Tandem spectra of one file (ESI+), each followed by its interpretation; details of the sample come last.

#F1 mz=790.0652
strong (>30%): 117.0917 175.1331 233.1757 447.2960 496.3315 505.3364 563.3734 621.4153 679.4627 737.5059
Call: No confident match or formula. It comes off at 613 s.

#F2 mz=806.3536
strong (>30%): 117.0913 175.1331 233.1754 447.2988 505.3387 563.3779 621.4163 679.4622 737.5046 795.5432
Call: Low-mass fragments fit 117.0913 C6H13O2+. It comes off at 686 s.

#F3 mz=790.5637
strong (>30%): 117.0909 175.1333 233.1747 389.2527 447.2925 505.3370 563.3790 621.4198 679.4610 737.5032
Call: Low-mass fragments fit 117.0909 C6H13O2+. It comes off at 666 s.

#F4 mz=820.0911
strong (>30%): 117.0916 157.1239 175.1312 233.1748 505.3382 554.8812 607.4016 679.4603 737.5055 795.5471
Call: Not annotated. It comes off at 682 s.

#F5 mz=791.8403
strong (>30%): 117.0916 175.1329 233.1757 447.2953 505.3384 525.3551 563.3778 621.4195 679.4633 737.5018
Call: No annotation. It comes off at 615 s.

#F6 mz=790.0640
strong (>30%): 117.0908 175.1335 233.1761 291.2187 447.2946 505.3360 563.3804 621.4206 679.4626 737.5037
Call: Low-mass fragments fit 117.0908 C6H13O2+. It comes off at 643 s.

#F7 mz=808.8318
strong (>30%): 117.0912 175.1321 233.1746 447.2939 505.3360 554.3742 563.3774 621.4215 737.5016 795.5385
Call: Low-mass fragments fit 117.0912 C6H13O2+. It comes off at 685 s.

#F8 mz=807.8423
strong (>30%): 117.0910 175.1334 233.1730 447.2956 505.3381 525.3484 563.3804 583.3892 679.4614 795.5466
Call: Low-mass fragments fit 117.0910 C6H13O2+. It comes off at 685 s.

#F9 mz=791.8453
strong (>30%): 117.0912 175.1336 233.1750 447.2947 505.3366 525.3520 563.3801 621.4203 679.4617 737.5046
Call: Low-mass fragments fit 117.0912 C6H13O2+. It comes off at 680 s.

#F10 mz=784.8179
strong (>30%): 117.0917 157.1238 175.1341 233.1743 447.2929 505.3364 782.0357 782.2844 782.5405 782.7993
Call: No annotation. It comes off at 622 s.

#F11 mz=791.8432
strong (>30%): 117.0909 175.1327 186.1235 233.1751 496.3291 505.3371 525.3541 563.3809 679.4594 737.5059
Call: Low-mass fragments fit 117.0909 C6H13O2+. It comes off at 649 s.

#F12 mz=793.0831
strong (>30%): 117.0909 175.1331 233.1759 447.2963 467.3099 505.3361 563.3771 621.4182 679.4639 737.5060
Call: Low-mass fragments fit 117.0909 C6H13O2+. It comes off at 693 s.

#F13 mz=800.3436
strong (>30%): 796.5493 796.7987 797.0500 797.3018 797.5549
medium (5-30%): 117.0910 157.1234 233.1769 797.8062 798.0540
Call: Low-mass fragments fit 117.0910 C6H13O2+. It comes off at 653 s.

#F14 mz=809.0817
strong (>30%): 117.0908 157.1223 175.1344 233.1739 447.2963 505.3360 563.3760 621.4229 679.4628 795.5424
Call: Low-mass fragments fit 157.1223 C9H17O2+, 117.0908 C6H13O2+. It comes off at 687 s.

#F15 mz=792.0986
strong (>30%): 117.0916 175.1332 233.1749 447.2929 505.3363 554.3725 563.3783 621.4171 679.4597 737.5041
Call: Unassigned. It comes off at 682 s.

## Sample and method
Organism or sample type: Mus musculus
Instrument: impact
Material: caecum tissue
Method: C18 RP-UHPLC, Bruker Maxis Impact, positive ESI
Extract: methanol-water (1:1)
Health: healthy
Dataset: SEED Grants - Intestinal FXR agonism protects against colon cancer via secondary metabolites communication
